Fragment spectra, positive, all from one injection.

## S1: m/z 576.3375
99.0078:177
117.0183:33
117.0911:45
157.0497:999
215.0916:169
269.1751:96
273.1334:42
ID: Fragments with one fitting formula: 157.0497 C7H9O4+, 99.0078 C4H3O3+. No confident formula. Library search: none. Elutes at 10.6 min.

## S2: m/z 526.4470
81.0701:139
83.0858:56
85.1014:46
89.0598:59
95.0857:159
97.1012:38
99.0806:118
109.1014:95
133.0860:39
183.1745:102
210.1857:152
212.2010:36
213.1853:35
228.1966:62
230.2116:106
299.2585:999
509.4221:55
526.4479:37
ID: Best ion formula, uncertain: C31H60NO5+. Estimated probability 0.79. Elutes at 12.4 min.
Fragment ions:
- 526.4479: C31H60NO5+ (precursor)
- 509.4221: C31H57O5+
- 299.2585: C18H35O3+
- 230.2116: C13H28NO2+
- 228.1966: C13H26NO2+
- 210.1857: C13H24NO+
- 183.1745: C12H23O+
- 109.1014: C8H13+
- 99.0806: C6H11O+
- 95.0857: C7H11+
- 85.1014: C6H13+
- 83.0858: C6H11+
- 81.0701: C6H9+

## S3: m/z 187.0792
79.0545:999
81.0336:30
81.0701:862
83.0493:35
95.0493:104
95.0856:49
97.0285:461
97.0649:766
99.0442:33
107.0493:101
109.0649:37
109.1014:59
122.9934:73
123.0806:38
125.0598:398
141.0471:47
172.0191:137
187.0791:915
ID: Fragments with one fitting formula: 125.0598 C7H9O2+, 109.1014 C8H13+, 97.0649 C6H9O+, 97.0285 C5H5O2+, 95.0493 C6H7O+, 81.0701 C6H9+, 79.0545 C6H7+. Formula candidates: C9H15O2S+ (score 0.36, explains 86%). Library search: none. Elutes at 0.9 min.

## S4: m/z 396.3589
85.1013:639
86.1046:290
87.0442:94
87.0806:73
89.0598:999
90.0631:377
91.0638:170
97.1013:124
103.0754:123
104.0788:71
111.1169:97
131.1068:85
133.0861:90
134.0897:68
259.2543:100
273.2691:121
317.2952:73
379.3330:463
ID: Best ion formula, uncertain: C23H46N3O2+. Estimated probability 0.51. Elutes at 11.2 min.
Fragment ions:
- 379.3330: C23H43N2O2+
- 317.2952: C21H37N2+
- 131.1068: C7H15O2+
- 111.1169: C8H15+
- 103.0754: C5H11O2+
- 97.1013: C7H13+
- 87.0806: C5H11O+
- 87.0442: C4H7O2+
- 85.1013: C6H13+

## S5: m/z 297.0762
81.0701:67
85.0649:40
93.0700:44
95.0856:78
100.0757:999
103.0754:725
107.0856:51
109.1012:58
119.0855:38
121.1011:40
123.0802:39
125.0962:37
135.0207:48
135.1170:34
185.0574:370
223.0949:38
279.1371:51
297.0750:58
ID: Fragments with one fitting formula: 103.0754 C5H11O2+, 100.0757 C5H10NO+, 95.0856 C7H11+, 81.0701 C6H9+. No confident formula. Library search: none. Elutes at 9.5 min.

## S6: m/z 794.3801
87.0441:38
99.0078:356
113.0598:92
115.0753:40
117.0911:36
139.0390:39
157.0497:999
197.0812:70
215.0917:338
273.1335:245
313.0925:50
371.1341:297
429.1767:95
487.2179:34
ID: Fragments with one fitting formula: 157.0497 C7H9O4+, 113.0598 C6H9O2+, 99.0078 C4H3O3+. No confident formula. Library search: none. Elutes at 9.6 min.

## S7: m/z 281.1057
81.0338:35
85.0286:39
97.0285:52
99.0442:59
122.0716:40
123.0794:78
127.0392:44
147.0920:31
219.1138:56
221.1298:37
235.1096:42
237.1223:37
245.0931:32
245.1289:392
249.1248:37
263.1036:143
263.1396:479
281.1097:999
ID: Neutral losses: HCl to 245.1289. Fragments with one fitting formula: 147.0920 C9H11N2+, 122.0716 C6H8N3+, 99.0442 C5H7O2+, 97.0285 C5H5O2+, 85.0286 C4H5O2+, 81.0338 C5H5O+. No confident formula. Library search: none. Elutes at 0.6 min.

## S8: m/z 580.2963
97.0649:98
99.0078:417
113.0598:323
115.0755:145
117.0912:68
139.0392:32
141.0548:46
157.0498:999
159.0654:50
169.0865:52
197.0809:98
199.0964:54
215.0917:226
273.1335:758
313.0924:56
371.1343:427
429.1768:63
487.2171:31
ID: Best ion formula, uncertain: C26H46NO13+. This scan alone may not settle the call. Estimated probability 0.70. Elutes at 8.3 min.
Fragment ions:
- 313.0924: C14H17O8+
- 273.1335: C13H21O6+
- 215.0917: C10H15O5+
- 199.0964: C10H15O4+
- 197.0809: C10H13O4+
- 169.0865: C9H13O3+
- 159.0654: C7H11O4+
- 157.0498: C7H9O4+
- 141.0548: C7H9O3+
- 117.0912: C6H13O2+
- 115.0755: C6H11O2+
- 113.0598: C6H9O2+
- 99.0078: C4H3O3+
- 97.0649: C6H9O+

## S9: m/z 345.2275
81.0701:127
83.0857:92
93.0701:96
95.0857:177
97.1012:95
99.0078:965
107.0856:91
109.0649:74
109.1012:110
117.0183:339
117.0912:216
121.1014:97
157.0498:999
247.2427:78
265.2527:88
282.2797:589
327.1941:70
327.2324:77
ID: Best ion formula, uncertain: C18H33O6+. Estimated probability 0.58. Elutes at 10.3 min.
Fragment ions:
- 157.0498: C7H9O4+
- 121.1014: C9H13+
- 117.0912: C6H13O2+
- 117.0183: C4H5O4+
- 109.1012: C8H13+
- 109.0649: C7H9O+
- 107.0856: C8H11+
- 99.0078: C4H3O3+
- 97.1012: C7H13+
- 95.0857: C7H11+
- 93.0701: C7H9+
- 83.0857: C6H11+
- 81.0701: C6H9+

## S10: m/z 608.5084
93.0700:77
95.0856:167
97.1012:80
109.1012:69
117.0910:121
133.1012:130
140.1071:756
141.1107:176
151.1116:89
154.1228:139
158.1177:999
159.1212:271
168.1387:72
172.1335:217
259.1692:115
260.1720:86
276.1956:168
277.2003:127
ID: Fragments with one fitting formula: 172.1335 C9H18NO2+, 168.1387 C10H18NO+, 158.1177 C8H16NO2+, 154.1228 C9H16NO+, 151.1116 C10H15O+, 140.1071 C8H14NO+, 133.1012 C10H13+, 117.0910 C6H13O2+, 109.1012 C8H13+, 97.1012 C7H13+, 95.0856 C7H11+, 93.0700 C7H9+. Formula candidates: C33H70NO8+ (score 0.15, explains 82%). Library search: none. Elutes at 11.5 min.

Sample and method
Source given for the study: environmental samples
MS platform: Q Exactive
Study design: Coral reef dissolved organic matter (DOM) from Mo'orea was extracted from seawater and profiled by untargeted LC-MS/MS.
Method: Q Exactive LC-MS/MS, PPL extract
Material: seawater DOM (PPL extract)
Setting: coral reef, Mo'orea
Data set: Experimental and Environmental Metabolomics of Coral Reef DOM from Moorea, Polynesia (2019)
